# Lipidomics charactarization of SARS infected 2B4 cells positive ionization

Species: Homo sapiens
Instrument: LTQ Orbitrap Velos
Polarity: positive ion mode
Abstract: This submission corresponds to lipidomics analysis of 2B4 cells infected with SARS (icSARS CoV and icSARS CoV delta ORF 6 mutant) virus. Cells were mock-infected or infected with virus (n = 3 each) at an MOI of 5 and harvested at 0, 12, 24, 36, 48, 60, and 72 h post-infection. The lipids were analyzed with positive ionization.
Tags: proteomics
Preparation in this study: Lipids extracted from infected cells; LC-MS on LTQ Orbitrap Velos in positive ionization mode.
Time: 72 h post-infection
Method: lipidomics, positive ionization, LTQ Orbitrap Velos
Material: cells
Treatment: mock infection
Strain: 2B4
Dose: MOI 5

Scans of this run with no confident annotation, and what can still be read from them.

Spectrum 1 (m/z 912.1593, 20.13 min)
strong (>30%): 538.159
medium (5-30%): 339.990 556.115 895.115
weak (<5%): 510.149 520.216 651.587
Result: [M+H]+ of C27H44N7O20P3S; best candidate, uncertain: 3-Hydroxy-3-methylglutaryl-CoA, CC(O)(CC(=O)O)CC(=O)SCCNC(=O)CCNC(=O)C(O)C(C)(C)COP(=O)(O)OP(=O)(O)OCC1OC(n2cnc3c(N)ncnc32)C(O)C1OP(=O)(O)O. This scan alone may not settle the call.
Ranked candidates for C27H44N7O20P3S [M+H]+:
3-Hydroxy-3-methylglutaryl-CoA, CC(O)(CC(=O)O)CC(=O)SCCNC(=O)CCNC(=O)C(O)C(C)(C)COP(=O)(O)OP(=O)(O)OCC1OC(n2cnc3c(N)ncnc32)C(O)C1OP(=O)(O)O (0.53)
3-Hydroxyadipyl-CoA, CC(C)(COP(=O)(O)OP(=O)(O)OCC1OC(n2cnc3c(N)ncnc32)C(O)C1OP(=O)(O)O)C(O)C(=O)NCCC(=O)NCCSC(=O)CC(O)CCC(=O)O (0.05)
not listed (0.42)

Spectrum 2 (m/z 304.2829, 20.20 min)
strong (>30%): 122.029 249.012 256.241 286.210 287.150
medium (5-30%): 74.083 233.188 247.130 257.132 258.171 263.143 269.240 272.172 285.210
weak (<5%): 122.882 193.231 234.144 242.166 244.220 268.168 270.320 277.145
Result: Ion formula probably C17H38NO3+. This scan alone may not settle the call. Much of the strong signal is not assigned to this ion.

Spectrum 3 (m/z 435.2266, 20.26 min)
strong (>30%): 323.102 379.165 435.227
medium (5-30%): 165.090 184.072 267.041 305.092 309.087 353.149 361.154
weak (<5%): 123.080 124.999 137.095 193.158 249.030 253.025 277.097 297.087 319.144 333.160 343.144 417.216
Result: Tentative formulas, best first: C24H36O5P+ (97% of fragment height). Mass differences fit C4H8 to 379.165.

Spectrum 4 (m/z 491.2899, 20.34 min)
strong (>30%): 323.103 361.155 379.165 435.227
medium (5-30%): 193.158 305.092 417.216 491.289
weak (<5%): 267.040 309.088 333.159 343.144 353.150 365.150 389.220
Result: Peaks explained: 435.227 C24H36O5P+, 379.165 C20H28O5P+, 361.155 C20H26O4P+. C28H44O5P+; most likely C28H43O5P as [M+H]+. No structure assigned.

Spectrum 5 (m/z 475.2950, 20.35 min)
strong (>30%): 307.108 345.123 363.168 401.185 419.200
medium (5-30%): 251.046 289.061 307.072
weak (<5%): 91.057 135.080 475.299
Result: Assigned ions: 307.108 C16H20O4P+, 251.046 C12H12O4P+. Ion formula probably C28H44O4P+. Much of the strong signal is not assigned to this ion.

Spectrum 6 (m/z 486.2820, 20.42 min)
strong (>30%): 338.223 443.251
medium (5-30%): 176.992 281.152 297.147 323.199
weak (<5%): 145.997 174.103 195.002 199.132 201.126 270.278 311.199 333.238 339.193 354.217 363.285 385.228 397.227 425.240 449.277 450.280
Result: Ion formula probably C28H40NO6+. This scan alone may not settle the call. Much of the strong signal is not assigned to this ion.

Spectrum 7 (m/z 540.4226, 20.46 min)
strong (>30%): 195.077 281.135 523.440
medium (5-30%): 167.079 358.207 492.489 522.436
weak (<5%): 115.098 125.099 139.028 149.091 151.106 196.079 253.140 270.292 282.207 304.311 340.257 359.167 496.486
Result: Ion formula probably C31H58NO6+. This scan alone may not settle the call. Much of the strong signal is not assigned to this ion.

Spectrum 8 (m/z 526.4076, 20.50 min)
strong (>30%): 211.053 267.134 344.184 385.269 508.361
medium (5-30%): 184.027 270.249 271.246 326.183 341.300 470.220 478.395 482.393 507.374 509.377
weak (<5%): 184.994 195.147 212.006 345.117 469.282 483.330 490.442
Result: Ion formula probably C30H56NO6+. This scan alone may not settle the call.

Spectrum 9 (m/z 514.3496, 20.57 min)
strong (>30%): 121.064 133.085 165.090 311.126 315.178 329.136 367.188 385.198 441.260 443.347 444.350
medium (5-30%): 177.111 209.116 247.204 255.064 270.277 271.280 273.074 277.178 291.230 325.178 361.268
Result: C31H48NO5+; most likely C31H44O5 as [M+NH4]+. No structure assigned.

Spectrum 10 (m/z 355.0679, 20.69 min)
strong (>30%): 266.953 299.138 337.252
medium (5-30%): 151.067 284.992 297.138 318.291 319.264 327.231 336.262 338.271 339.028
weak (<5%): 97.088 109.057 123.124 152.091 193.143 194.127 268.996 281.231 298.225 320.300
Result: Likely siloxane background ion. This scan alone may not settle the call.

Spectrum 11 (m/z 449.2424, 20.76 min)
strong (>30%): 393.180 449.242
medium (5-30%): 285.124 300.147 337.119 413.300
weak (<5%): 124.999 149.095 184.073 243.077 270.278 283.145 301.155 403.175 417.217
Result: Tentative formulas, best first: C25H38O5P+ (84% of fragment height). Mass differences fit C4H8 to 393.180.

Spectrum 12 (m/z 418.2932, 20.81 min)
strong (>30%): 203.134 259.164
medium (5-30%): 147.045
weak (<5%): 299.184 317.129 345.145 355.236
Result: Ion formula probably C25H40NO4+. This scan alone may not settle the call. Much of the strong signal is not assigned to this ion.

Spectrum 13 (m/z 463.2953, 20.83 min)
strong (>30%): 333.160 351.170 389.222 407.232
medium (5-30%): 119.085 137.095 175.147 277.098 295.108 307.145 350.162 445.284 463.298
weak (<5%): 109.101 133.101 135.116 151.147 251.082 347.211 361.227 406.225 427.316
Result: Tentative formulas, best first: C27H44O4P+ (97% of fragment height). Mass differences fit C4H8 to 407.232. Fragments with one fitting formula: 137.095 C9H13O+, 119.085 C9H11+.

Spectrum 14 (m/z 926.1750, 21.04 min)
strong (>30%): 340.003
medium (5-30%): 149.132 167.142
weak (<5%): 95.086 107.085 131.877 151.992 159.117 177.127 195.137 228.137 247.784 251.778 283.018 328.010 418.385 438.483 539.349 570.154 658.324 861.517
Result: Fragments with one fitting formula: 167.142 C11H19O+, 149.132 C11H17+.

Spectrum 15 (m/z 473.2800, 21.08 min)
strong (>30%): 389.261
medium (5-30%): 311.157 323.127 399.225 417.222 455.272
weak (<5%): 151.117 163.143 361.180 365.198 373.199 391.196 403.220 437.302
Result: Tentative formulas, best first: C27H41N2O3S+ (62% of fragment height). If right, neutral C27H40N2O3S, [M+H]+. Assuming C27H41N2O3S+: assigned ions: 455.272 C27H39N2O2S+, 389.261 C23H37N2OS+, 311.157 C19H23N2S+.

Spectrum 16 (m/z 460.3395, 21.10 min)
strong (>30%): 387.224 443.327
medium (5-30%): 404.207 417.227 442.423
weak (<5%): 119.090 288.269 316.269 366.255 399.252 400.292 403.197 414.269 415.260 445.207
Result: Composition C28H46NO4+; not identified further. This scan alone may not settle the call. Much of the strong signal is not assigned to this ion.

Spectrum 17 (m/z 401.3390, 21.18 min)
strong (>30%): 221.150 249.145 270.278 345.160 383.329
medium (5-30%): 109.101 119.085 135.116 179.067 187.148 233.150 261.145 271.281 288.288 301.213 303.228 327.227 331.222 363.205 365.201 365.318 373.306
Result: Fragments: 383.329 C27H43O+, 365.318 C27H41+, 119.085 C9H11+, 109.101 C8H13+. Ion formula probably C27H45O2+.

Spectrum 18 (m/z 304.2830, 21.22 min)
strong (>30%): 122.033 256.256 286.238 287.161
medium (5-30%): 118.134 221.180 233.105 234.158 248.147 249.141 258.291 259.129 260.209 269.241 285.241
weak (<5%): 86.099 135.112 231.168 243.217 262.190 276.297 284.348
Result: Composition C17H38NO3+; not identified further. This scan alone may not settle the call. Much of the strong signal is not assigned to this ion.

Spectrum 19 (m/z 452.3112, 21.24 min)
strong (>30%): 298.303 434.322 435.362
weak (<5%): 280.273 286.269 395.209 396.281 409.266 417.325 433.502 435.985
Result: Composition C22H47NO6P+; not identified further. This scan alone may not settle the call. Much of the strong signal is not assigned to this ion.

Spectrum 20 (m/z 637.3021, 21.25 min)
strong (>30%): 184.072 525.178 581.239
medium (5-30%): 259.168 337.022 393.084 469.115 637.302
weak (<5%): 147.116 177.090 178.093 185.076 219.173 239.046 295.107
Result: Tentative formulas, best first: C28H46N4NaO11+ (100% of fragment height). Mass differences fit C4H8 to 581.239.

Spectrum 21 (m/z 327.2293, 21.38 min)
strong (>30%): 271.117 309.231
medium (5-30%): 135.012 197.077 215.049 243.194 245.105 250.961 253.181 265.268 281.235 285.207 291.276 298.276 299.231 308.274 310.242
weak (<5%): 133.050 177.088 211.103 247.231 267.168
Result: Composition C22H31O2+; not identified further. This scan alone may not settle the call. Much of the strong signal is not assigned to this ion.

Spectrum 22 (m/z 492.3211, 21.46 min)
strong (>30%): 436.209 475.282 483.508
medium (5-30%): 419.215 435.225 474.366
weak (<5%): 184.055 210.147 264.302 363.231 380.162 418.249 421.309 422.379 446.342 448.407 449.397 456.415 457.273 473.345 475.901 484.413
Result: Composition C28H47NO4P+; not identified further. Another ion of the same compound would help confirm this. Much of the strong signal is not assigned to this ion.
